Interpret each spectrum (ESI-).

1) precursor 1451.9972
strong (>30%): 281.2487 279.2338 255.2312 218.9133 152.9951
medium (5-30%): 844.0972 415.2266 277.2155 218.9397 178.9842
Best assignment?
Ion formula probably C81H145O17P2-. RT = 15.2 min

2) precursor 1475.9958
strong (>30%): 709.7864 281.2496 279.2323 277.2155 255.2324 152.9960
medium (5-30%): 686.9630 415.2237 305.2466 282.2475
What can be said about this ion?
Ion formula probably C83H145O17P2-. RT = 14.9 min

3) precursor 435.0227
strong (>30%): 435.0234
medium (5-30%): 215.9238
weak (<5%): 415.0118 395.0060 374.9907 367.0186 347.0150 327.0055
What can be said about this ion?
Unassigned. RT = 14.8 min

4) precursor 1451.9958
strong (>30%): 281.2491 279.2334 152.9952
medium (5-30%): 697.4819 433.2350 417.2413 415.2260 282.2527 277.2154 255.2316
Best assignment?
Ion formula probably C81H145O17P2-. Likely class: Glycerophospholipids. RT = 14.9 min.
Fragment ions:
- 279.2334 C18H31O2-
- 281.2491 C18H33O2-
- 415.2260 C21H36O6P-

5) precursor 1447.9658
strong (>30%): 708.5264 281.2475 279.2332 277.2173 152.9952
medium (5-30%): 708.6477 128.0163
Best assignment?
Ion formula probably C81H141O17P2-. RT = 14.7 min

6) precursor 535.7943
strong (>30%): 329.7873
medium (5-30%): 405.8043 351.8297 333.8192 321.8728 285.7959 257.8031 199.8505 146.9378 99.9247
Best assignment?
Likely inorganic or metal-containing ion. RT = 14.7 min

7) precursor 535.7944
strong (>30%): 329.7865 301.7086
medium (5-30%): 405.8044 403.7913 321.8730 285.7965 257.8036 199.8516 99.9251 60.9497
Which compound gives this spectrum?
Likely inorganic or metal-containing ion. RT = 14.9 min

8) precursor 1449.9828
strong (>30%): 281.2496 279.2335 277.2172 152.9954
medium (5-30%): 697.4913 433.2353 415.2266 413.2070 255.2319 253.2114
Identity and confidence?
C81H143O17P2-; most likely C81H144O17P2 as [M-H]-. No structure assigned. RT = 14.7 min.
Fragment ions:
- 279.2335 C18H31O2-
- 281.2496 C18H33O2-
- 415.2266 C21H36O6P-

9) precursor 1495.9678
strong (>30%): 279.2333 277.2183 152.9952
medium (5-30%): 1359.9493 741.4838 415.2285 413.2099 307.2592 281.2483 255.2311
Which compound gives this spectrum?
Ion formula probably C83H142NaO17P2-. Another ion of the same compound would help confirm this. RT = 14.2 min.
Fragment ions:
- 277.2183 C18H29O2-
- 279.2333 C18H31O2-
- 281.2483 C16H34NaO2-
- 413.2099 C19H35NaO6P-

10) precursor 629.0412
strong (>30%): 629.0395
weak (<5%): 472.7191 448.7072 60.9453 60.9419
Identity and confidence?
Likely inorganic or metal-containing ion. RT = 14.9 min

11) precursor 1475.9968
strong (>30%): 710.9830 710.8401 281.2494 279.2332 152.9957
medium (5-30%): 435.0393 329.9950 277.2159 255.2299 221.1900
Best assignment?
Ion formula probably C83H145O17P2-. RT = 15.1 min.
Fragment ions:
- 152.9957 C3H6O5P-
- 279.2332 C18H31O2-
- 281.2494 C18H33O2-

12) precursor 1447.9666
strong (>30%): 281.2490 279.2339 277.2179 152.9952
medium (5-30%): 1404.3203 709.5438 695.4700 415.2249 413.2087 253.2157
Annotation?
C81H141O17P2-; most likely C81H142O17P2 as [M-H]-. No structure assigned. RT = 14.3 min.
Fragment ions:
- 277.2179 C18H29O2-
- 279.2339 C18H31O2-
- 281.2490 C18H33O2-

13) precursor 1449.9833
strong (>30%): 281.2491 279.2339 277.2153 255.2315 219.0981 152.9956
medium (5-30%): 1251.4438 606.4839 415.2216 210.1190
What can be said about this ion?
C81H143O17P2-; most likely C81H144O17P2 as [M-H]-. No structure assigned. RT = 15.1 min.
Fragment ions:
- 152.9956 C3H6O5P-
- 279.2339 C18H31O2-
- 281.2491 C18H33O2-

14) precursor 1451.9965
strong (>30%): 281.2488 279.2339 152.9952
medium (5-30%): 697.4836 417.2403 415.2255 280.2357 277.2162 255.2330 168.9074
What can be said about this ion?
Ion formula probably C81H145O17P2-. RT = 15.1 min

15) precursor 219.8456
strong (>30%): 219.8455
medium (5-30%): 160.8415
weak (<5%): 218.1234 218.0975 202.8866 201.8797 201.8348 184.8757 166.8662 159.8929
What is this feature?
Likely inorganic or metal-containing ion. RT = 14.5 min

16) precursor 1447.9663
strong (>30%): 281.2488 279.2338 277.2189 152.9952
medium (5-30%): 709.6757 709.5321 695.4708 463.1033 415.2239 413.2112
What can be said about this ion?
C81H141O17P2-; most likely C81H142O17P2 as [M-H]-. No structure assigned. RT = 14.5 min.
Fragment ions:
- 277.2189 C18H29O2-
- 279.2338 C18H31O2-
- 281.2488 C18H33O2-
- 413.2112 C21H34O6P-

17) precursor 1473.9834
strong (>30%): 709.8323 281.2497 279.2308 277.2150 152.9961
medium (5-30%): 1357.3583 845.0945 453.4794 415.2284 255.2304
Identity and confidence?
Ion formula probably C83H143O17P2-. This scan alone may not settle the call. RT = 14.9 min

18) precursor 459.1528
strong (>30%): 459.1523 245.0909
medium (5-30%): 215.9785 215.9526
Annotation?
Tentative formulas, best first: C21H23N4O8-, score 0.34. RT = 15.2 min

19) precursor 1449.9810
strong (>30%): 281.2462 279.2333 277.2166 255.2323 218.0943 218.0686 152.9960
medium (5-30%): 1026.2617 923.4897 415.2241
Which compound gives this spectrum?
C81H143O17P2-; most likely C81H144O17P2 as [M-H]-. No structure assigned. RT = 15.3 min

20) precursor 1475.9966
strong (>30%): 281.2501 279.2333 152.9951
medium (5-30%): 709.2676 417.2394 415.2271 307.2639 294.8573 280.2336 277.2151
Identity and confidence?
C83H145O17P2-; most likely C83H146O17P2 as [M-H]-. No structure assigned. RT = 14.7 min.
Fragment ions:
- 279.2333 C18H31O2-
- 281.2501 C18H33O2-
- 415.2271 C21H36O6P-

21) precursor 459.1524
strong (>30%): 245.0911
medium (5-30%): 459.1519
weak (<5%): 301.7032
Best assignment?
Tentative formulas, best first: C21H23N4O8-, score 0.35. RT = 14.5 min

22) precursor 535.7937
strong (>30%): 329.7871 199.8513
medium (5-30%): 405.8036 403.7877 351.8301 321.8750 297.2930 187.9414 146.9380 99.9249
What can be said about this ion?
Likely inorganic or metal-containing ion. RT = 15.2 min

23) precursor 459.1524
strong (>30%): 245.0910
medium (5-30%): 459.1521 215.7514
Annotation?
Tentative formulas, best first: C21H23N4O8-, score 0.22. RT = 15.3 min

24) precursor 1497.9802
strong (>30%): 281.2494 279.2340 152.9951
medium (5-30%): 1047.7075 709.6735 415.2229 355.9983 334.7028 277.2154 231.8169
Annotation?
Ion formula probably C83H144NaO17P2-. Another ion of the same compound would help confirm this. RT = 14.5 min.
Fragment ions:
- 277.2154 C16H30NaO2-
- 279.2340 C18H31O2-
- 281.2494 C18H33O2-

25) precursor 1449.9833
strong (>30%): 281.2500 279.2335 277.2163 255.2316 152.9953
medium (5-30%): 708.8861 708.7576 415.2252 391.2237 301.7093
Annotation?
C81H143O17P2-; most likely C81H144O17P2 as [M-H]-. No structure assigned. RT = 14.9 min

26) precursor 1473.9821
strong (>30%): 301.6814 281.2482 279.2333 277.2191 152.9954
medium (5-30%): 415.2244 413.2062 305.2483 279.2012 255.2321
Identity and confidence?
C83H143O17P2-; most likely C83H144O17P2 as [M-H]-. No structure assigned. RT = 14.4 min

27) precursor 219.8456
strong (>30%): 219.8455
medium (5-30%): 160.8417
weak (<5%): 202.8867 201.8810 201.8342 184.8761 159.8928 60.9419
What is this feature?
Likely inorganic or metal-containing ion. RT = 14.8 min

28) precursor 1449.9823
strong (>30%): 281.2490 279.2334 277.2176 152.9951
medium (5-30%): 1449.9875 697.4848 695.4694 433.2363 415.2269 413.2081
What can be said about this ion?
C81H143O17P2-; most likely C81H144O17P2 as [M-H]-. No structure assigned. RT = 14.5 min.
Fragment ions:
- 277.2176 C18H29O2-
- 279.2334 C18H31O2-
- 281.2490 C18H33O2-
- 415.2269 C21H36O6P-
- 1449.9875 C81H143O17P2- precursor

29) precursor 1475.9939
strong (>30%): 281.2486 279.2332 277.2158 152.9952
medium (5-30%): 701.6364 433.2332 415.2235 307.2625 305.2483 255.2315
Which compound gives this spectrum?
C83H145O17P2-; most likely C83H146O17P2 as [M-H]-. No structure assigned. RT = 14.6 min

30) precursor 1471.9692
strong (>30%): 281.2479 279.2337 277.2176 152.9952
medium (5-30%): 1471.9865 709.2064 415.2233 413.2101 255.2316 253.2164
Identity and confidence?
Ion formula probably C83H141O17P2-. RT = 14.2 min

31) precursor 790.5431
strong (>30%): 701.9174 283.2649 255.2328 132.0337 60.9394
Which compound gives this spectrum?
Ion formula probably C45H77NO8P-. This scan alone may not settle the call. Some main peaks are unassigned, so the spectrum may be mixed. RT = 14.9 min

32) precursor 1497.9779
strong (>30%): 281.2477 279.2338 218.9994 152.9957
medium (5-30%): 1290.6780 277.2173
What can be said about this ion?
Ion formula probably C83H144NaO17P2-. Another ion of the same compound would help confirm this. RT = 14.8 min.
Fragment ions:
- 279.2338 C18H31O2-
- 281.2477 C16H34NaO2-

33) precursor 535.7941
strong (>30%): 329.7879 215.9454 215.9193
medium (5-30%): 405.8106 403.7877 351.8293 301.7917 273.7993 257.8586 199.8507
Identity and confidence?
Likely inorganic or metal-containing ion. RT = 14.3 min

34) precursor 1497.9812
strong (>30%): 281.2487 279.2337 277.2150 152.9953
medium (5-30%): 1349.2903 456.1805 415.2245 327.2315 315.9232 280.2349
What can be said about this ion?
Ion formula probably C83H144NaO17P2-. Another ion of the same compound would help confirm this. RT = 14.3 min

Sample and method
Organism: Danio rerio
Mass spectrometer: Thermo Q Exactive HF-X Orbitrap
Study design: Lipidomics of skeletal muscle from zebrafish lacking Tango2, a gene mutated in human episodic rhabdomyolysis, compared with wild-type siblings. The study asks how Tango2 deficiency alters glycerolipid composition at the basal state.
Sample metadata: material: muscle; method: reversed phase C18, positive/negative switching, lipidomics; time: 4 weeks; genotype: tango2 mutant; chromatography: Reversed phase; ACQUITY UPLC BEH C18 (100 x 2.1mm,1.7um)
Project: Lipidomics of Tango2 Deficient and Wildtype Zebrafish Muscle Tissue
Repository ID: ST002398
